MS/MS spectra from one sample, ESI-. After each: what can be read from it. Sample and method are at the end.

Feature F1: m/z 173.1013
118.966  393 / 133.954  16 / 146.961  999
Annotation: Reads as inorganic or metal-containing ion. The spectrum may be mixed. RT 8.2 min. CE 40.

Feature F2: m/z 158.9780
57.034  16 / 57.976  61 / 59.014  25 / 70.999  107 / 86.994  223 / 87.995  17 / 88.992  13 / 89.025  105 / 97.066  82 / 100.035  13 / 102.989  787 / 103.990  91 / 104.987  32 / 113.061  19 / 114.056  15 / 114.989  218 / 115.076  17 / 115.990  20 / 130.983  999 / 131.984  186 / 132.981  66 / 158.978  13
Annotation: Neutral losses: CO to 130.983, CO2 to 114.989. No confident formula. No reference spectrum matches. RT 8.2 min. CE 40.

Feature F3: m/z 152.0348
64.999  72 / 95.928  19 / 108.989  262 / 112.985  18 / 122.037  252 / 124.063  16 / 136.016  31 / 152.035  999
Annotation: C7H6NO3-; most likely C7H7NO3 as [M-H]-. No structure assigned. RT 8.3 min. CE 40.

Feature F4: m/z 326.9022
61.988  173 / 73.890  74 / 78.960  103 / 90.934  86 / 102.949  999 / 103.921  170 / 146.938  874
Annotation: Reads as inorganic or metal-containing ion. RT 8.3 min. CE 40.

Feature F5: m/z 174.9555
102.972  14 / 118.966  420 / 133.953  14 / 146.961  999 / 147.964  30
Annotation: Probably not a sample metabolite as such: calcium adduct ion, CaC3H3O6-. RT 8.3 min. CE 40.

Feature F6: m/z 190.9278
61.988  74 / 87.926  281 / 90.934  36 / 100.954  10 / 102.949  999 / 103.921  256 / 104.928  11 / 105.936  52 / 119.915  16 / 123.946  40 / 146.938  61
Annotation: Reads as inorganic or metal-containing ion. RT 8.3 min. CE 40.

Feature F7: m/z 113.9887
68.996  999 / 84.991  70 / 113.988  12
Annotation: Likely Trifluoroacetic acid, O=C(O)C(F)(F)F (C2HF3O2, [M-H]-). Likely class: Carboxylic acids and derivatives. The selected precursor is its M+1 isotope peak. RT 8.3 min. CE 40.

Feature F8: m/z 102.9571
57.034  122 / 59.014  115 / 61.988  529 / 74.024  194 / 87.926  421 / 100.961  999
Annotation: No confident formula. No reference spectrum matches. The spectrum may be mixed. RT 8.3 min. CE 40.

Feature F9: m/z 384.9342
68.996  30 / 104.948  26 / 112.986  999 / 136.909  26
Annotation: Reads as inorganic or metal-containing ion. This scan alone may not settle the call. RT 8.3 min. CE 40.

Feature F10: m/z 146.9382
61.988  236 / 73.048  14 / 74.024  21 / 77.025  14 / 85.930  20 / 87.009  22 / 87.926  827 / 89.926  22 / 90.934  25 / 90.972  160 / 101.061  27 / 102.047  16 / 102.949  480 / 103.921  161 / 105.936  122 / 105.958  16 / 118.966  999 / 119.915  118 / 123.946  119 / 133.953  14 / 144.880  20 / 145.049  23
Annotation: Reads as inorganic or metal-containing ion. The spectrum may be mixed. RT 8.3 min. CE 40.

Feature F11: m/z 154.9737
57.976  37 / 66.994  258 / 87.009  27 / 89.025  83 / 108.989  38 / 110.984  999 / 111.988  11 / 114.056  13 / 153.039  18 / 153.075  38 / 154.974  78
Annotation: Neutral losses: CO2 to 110.984. No confident formula. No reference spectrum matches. RT 8.3 min. CE 40.

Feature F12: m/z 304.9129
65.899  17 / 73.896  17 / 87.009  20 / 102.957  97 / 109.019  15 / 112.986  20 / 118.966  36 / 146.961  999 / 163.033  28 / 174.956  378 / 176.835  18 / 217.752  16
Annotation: Reads as inorganic or metal-containing ion. RT 8.3 min. CE 40.

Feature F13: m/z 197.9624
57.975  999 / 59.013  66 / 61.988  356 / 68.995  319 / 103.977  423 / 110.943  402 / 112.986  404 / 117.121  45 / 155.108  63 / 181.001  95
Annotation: Reads as inorganic or metal-containing ion. RT 8.3 min. CE 40.

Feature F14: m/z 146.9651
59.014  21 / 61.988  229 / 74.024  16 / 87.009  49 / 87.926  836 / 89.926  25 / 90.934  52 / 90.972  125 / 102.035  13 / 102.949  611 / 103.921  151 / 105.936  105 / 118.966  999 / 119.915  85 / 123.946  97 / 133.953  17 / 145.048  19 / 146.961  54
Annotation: Reads as inorganic or metal-containing ion. The spectrum may be mixed. RT 8.3 min. CE 40.

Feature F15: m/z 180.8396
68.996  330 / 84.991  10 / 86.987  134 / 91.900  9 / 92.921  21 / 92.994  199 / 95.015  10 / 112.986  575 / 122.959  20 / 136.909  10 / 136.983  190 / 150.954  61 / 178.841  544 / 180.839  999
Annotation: Reads as inorganic or metal-containing ion. The spectrum may be mixed. RT 8.3 min. CE 40.

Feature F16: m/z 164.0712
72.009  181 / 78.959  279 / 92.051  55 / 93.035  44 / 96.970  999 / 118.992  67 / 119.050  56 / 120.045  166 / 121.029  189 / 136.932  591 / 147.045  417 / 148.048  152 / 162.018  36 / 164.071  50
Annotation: Neutral losses: NH3 to 147.045. No confident formula. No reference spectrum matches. RT 8.3 min. CE 40.

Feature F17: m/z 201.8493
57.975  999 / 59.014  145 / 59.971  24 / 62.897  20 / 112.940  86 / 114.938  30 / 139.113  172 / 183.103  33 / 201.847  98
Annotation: Reads as inorganic or metal-containing ion. The spectrum may be mixed. RT 8.3 min. CE 40.

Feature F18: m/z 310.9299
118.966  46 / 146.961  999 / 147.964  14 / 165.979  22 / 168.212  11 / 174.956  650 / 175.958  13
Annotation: Reads as inorganic or metal-containing ion. RT 8.3 min. CE 40.

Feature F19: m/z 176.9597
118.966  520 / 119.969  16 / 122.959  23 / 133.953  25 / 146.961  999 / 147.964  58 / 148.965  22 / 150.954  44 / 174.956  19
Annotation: Reads as inorganic or metal-containing ion. The spectrum may be mixed. RT 8.3 min. CE 40.

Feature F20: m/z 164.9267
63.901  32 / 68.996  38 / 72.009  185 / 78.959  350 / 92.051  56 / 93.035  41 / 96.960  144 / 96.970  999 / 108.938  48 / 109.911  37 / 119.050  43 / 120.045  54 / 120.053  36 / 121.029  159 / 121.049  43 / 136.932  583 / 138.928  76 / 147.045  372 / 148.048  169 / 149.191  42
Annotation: Neutral losses: CO to 136.932. No confident formula. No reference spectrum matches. The spectrum may be mixed. RT 8.3 min. CE 40.

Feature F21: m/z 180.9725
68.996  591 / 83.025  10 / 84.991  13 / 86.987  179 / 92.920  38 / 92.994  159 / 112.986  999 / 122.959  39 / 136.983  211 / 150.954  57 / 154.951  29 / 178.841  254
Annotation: Likely Trifluoroacetic acid, O=C(O)C(F)(F)F (C2HF3O2, [M-H+HCOONa]-). Likely class: Carboxylic acids and derivatives. This ion alone may not settle the call. RT 8.3 min. CE 40.
Annotated peaks: 68.996 CF3-; 86.987 CHFNaO2- (C2F2O2 lost); 112.986 C2F3O2- (CHNaO2 lost); 136.983 C2HF3NaO2- (CO2 lost)

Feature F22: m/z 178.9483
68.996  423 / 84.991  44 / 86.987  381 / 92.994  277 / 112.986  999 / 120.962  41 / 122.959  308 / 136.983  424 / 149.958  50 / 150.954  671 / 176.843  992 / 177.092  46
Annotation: Reads as inorganic or metal-containing ion. The spectrum may be mixed. RT 8.3 min. CE 40.

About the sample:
Species: Caenorhabditis elegans
Treatment: heat shock
Method: negative mode
Fraction: 4.5-5 min
This injection: fractionation: fraction 4.5-5 min
Title: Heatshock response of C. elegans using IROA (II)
